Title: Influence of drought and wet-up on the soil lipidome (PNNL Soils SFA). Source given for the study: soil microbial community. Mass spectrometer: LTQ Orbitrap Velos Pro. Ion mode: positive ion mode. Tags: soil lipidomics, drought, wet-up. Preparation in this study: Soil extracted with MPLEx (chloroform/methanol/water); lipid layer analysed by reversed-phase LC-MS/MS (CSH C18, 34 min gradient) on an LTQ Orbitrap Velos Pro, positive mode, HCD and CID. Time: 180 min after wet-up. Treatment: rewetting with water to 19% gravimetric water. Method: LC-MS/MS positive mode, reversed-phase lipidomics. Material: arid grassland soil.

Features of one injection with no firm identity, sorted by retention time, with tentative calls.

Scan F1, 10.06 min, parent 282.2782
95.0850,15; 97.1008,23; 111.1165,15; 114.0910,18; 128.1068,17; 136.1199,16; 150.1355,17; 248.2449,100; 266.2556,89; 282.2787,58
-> Ion formula C18H36NO+; adduct and structure open. Much of the strong signal is not assigned to this ion.

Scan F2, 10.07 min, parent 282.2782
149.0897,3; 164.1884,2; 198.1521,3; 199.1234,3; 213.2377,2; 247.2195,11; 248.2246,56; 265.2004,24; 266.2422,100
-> Best ion formula, uncertain: C18H36NO+. This scan alone may not settle the call. Much of the strong signal is not assigned to this ion.

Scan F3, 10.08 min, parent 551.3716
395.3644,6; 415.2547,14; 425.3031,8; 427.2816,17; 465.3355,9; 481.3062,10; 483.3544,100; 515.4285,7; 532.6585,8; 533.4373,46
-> Best ion formula, uncertain: C35H51O5+. This scan alone may not settle the call. Much of the strong signal is not assigned to this ion.
